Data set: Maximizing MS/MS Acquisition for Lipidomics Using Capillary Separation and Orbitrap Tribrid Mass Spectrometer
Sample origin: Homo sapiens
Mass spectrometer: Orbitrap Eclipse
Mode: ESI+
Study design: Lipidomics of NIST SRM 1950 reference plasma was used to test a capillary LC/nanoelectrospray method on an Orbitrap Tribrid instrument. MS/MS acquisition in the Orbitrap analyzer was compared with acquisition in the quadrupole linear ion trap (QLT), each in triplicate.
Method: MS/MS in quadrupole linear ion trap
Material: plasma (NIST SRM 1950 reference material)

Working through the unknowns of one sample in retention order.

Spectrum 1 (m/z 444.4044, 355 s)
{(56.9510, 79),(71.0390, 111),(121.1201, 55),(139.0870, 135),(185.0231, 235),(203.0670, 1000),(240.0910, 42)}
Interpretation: Tentative composition C26H54NO4+. A better scan would help confirm this. Some main peaks are unassigned, so the spectrum may be mixed.

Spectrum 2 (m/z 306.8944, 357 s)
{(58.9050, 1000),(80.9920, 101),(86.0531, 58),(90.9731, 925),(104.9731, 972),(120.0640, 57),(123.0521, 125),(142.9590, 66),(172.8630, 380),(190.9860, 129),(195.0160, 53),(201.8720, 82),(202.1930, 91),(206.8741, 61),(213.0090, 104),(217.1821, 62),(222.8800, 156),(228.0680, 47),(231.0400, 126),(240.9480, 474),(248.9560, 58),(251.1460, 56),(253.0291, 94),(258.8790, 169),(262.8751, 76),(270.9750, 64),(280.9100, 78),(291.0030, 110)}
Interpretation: Reads as inorganic or metal-containing ion.

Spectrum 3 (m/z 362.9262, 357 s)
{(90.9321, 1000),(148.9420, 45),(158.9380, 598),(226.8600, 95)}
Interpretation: Reads as inorganic or metal-containing ion.

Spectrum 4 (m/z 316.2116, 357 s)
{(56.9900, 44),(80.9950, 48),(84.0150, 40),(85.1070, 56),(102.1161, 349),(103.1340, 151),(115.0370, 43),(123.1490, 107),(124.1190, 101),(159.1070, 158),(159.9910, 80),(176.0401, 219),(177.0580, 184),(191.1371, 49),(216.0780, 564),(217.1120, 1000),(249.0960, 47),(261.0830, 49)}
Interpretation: Tentative composition C16H30NO5+. A better scan would help confirm this. Some main peaks are unassigned, so the spectrum may be mixed.

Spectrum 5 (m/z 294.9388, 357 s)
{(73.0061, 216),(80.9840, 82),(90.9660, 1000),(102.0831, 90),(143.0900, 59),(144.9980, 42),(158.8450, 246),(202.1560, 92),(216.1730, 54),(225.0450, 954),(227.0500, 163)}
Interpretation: Likely salt cluster ion: C4O4F6Na3+. A better scan would help confirm this.

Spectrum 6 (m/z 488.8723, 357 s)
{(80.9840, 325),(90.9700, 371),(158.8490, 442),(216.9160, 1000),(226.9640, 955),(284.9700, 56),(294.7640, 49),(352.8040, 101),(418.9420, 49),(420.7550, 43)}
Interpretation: Reads as inorganic or metal-containing ion.

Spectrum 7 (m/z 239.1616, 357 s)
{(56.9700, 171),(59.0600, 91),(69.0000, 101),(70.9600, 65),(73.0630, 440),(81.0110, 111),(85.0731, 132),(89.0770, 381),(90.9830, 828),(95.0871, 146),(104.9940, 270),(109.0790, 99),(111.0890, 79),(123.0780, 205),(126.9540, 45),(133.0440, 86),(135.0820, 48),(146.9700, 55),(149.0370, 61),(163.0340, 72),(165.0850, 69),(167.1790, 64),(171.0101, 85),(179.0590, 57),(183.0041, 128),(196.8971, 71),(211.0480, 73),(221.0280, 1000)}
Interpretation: Unknown.

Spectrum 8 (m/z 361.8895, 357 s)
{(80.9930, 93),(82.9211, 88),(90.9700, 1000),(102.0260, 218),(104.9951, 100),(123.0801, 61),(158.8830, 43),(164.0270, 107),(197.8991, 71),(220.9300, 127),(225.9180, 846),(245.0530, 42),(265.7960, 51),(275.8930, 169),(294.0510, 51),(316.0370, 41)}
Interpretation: Reads as inorganic or metal-containing ion. A better scan would help confirm this.

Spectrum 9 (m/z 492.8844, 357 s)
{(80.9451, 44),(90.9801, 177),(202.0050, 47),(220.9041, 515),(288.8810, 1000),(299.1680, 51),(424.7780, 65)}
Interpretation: Reads as inorganic or metal-containing ion.

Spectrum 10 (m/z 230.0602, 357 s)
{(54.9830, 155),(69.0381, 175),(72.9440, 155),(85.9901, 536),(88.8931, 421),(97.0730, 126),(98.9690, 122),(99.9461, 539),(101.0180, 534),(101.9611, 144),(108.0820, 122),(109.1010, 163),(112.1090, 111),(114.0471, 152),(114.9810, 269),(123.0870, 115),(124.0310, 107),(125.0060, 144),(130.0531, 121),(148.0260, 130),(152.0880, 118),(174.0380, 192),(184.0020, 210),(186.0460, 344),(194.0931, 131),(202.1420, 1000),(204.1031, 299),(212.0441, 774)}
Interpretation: Losses from the precursor: C5H7NO3 to 101.0180.

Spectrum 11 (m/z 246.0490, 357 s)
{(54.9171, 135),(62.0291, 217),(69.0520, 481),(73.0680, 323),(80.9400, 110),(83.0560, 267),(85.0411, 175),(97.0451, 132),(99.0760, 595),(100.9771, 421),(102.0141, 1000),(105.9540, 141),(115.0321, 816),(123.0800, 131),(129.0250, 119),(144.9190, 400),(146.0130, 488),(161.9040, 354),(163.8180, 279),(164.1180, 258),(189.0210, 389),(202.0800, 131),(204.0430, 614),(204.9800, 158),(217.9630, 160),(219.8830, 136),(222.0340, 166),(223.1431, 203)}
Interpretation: No confident match or formula.

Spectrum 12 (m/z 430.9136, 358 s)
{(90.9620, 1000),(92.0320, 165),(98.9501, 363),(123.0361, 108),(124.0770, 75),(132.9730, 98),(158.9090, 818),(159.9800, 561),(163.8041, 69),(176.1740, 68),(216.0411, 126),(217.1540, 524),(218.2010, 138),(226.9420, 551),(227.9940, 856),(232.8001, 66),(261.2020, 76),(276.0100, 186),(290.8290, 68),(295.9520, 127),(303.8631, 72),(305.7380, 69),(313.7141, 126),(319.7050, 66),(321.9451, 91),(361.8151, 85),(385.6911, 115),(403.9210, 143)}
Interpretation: Reads as inorganic or metal-containing ion.

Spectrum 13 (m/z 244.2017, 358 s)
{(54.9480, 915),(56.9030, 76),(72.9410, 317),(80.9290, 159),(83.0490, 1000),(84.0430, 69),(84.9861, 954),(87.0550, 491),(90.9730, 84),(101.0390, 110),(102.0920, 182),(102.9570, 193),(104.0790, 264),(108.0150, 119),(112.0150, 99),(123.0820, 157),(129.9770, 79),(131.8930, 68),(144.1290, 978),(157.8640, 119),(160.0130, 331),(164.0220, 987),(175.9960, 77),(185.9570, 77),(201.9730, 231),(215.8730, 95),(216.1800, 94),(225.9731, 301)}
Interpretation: Not annotated.

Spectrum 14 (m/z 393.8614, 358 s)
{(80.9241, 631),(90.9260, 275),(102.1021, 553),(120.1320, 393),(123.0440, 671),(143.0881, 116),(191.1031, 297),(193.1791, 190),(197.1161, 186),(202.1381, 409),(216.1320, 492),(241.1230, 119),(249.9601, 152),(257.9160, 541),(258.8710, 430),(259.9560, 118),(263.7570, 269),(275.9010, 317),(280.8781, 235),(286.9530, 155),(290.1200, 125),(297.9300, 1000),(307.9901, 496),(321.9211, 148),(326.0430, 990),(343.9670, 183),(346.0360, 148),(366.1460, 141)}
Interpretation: No annotation.

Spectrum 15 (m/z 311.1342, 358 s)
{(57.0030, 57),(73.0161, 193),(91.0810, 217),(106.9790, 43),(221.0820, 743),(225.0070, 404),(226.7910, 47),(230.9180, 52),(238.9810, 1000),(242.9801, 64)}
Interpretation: Reads as siloxane background ion. A better scan would help confirm this.
